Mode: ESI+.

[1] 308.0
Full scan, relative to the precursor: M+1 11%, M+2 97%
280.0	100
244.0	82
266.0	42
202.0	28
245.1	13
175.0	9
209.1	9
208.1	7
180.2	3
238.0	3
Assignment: Reads as inorganic or metal-containing ion. This scan alone may not settle the call. Retention 3395 s. Energy setting: 35.

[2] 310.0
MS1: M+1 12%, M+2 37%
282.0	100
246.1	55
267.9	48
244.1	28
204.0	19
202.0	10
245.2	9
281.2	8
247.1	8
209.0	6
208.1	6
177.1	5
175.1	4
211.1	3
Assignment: Reads as inorganic or metal-containing ion. This scan alone may not settle the call. Retention 3403 s. Energy setting: 35.

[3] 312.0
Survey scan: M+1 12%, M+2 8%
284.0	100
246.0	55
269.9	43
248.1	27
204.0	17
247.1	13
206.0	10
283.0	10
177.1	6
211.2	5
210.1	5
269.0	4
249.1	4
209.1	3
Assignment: Reads as inorganic or metal-containing ion. This scan alone may not settle the call. Retention 3386 s. Energy setting: 35.

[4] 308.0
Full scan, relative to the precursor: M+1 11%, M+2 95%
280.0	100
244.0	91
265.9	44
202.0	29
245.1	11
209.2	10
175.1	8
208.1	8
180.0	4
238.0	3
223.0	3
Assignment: Reads as inorganic or metal-containing ion. This scan alone may not settle the call. Retention 3385 s. Energy setting: 35.

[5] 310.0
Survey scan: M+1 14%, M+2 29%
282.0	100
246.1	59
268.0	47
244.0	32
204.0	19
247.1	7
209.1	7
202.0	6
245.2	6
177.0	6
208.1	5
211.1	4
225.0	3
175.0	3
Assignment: Reads as inorganic or metal-containing ion. This scan alone may not settle the call. Retention 3400 s. Energy setting: 35.

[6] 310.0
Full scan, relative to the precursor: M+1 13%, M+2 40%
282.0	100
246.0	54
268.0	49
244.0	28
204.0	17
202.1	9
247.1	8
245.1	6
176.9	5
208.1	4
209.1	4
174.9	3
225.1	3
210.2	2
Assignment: Reads as inorganic or metal-containing ion. This scan alone may not settle the call. Retention 3393 s. Energy setting: 35.

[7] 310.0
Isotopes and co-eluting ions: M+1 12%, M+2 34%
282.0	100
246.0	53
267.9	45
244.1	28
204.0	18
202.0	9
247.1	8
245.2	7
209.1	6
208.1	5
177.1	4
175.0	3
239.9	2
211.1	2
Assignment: Reads as inorganic or metal-containing ion. This scan alone may not settle the call. Retention 3406 s. Energy setting: 35.

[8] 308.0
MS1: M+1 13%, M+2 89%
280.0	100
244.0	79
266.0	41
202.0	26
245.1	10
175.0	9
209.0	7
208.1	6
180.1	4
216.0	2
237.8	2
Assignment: Reads as inorganic or metal-containing ion. This scan alone may not settle the call. Retention 3401 s. Energy setting: 35.

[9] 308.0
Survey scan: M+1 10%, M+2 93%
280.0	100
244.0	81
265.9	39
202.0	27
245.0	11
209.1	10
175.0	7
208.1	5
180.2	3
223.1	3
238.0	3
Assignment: Reads as inorganic or metal-containing ion. This scan alone may not settle the call. Retention 3406 s. Energy setting: 35.

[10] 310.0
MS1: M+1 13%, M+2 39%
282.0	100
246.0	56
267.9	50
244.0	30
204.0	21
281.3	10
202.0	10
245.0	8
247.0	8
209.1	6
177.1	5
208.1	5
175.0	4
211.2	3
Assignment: Reads as inorganic or metal-containing ion. This scan alone may not settle the call. Retention 3390 s. Energy setting: 35.

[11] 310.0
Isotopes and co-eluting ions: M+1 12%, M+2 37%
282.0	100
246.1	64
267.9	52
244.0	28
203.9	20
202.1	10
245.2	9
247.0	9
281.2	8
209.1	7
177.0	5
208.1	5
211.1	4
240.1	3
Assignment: Reads as inorganic or metal-containing ion. This scan alone may not settle the call. Retention 3391 s. Energy setting: 35.

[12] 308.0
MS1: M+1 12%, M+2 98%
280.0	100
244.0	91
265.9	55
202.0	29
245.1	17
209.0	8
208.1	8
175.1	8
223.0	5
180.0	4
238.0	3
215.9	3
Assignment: Reads as inorganic or metal-containing ion. This scan alone may not settle the call. Retention 3388 s. Energy setting: 35.

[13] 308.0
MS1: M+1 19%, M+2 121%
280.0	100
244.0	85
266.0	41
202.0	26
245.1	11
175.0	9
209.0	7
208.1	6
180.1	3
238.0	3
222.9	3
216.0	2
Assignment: Reads as inorganic or metal-containing ion. This scan alone may not settle the call. Retention 3400 s. Energy setting: 35.

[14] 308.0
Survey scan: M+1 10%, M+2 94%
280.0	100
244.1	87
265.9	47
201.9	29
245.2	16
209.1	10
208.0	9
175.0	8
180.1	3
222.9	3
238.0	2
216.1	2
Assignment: Reads as inorganic or metal-containing ion. This scan alone may not settle the call. Retention 3387 s. Energy setting: 35.

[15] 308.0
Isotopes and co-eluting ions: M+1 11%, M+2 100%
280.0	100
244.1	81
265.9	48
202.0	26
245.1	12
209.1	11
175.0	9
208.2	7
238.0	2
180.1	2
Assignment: Reads as inorganic or metal-containing ion. This scan alone may not settle the call. Retention 3391 s. Energy setting: 35.

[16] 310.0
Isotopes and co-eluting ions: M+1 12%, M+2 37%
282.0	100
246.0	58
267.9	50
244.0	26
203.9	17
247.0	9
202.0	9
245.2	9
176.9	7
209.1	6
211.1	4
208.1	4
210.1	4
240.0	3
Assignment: Reads as inorganic or metal-containing ion. This scan alone may not settle the call. Retention 3401 s. Energy setting: 35.

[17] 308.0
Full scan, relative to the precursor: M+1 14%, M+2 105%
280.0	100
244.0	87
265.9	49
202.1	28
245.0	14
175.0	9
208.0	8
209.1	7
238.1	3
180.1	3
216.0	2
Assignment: Reads as inorganic or metal-containing ion. This scan alone may not settle the call. Retention 3394 s. Energy setting: 35.

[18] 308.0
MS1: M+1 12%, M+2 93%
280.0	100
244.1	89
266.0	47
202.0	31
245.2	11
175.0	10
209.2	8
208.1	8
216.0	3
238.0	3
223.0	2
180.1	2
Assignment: Reads as inorganic or metal-containing ion. This scan alone may not settle the call. Retention 3403 s. Energy setting: 35.

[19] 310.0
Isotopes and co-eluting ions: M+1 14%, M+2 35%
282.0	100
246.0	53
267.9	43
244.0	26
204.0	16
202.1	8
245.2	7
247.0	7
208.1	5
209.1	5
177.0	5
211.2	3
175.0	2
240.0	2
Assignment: Reads as inorganic or metal-containing ion. This scan alone may not settle the call. Retention 3404 s. Energy setting: 35.

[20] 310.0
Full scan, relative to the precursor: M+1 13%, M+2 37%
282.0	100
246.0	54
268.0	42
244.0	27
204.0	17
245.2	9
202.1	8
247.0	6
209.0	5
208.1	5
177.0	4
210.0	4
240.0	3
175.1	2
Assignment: Reads as inorganic or metal-containing ion. This scan alone may not settle the call. Retention 3387 s. Energy setting: 35.

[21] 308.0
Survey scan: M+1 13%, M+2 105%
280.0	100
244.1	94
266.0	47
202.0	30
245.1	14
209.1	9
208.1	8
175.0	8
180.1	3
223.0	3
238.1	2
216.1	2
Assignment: Reads as inorganic or metal-containing ion. This scan alone may not settle the call. Retention 3404 s. Energy setting: 35.

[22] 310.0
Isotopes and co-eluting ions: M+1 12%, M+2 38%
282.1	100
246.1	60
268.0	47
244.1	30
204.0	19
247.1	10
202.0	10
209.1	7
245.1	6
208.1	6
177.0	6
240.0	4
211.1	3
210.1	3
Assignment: Reads as inorganic or metal-containing ion. This scan alone may not settle the call. Retention 3396 s. Energy setting: 35.

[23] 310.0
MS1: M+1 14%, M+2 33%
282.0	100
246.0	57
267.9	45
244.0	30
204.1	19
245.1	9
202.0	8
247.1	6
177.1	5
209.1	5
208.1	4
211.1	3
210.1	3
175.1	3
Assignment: Reads as inorganic or metal-containing ion. This scan alone may not settle the call. Retention 3399 s. Energy setting: 35.

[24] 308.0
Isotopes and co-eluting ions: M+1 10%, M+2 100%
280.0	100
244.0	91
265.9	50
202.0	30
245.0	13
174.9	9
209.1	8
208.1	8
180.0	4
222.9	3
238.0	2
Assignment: Reads as inorganic or metal-containing ion. This scan alone may not settle the call. Retention 3398 s. Energy setting: 35.

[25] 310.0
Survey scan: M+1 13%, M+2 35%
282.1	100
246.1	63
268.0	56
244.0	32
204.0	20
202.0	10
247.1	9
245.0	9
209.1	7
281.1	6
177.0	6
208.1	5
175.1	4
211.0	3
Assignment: Reads as inorganic or metal-containing ion. This scan alone may not settle the call. Retention 3388 s. Energy setting: 35.

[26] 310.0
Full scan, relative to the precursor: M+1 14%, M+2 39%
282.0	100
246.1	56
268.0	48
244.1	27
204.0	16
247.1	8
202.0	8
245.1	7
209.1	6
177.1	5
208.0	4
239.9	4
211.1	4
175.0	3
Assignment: Reads as inorganic or metal-containing ion. This scan alone may not settle the call. Retention 3394 s. Energy setting: 35.

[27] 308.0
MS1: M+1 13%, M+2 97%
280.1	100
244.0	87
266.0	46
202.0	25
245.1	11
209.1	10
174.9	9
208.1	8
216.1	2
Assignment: Reads as inorganic or metal-containing ion. This scan alone may not settle the call. Retention 3390 s. Energy setting: 35.

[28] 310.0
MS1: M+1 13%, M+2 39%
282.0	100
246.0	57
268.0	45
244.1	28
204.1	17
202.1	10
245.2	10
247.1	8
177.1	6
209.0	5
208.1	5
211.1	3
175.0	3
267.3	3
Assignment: Reads as inorganic or metal-containing ion. This scan alone may not settle the call. Retention 3385 s. Energy setting: 35.

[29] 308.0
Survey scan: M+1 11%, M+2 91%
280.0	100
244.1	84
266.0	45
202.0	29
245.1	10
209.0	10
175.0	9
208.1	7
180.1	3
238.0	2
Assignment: Reads as inorganic or metal-containing ion. This scan alone may not settle the call. Retention 3393 s. Energy setting: 35.

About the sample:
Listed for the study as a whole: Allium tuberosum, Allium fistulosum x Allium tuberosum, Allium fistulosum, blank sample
Acquired on: LTQ-FT (Thermo Fisher Scientific)
Sample: cultivar: Kinumidori; tissue: leaf; organism: Allium tuberosum
Project: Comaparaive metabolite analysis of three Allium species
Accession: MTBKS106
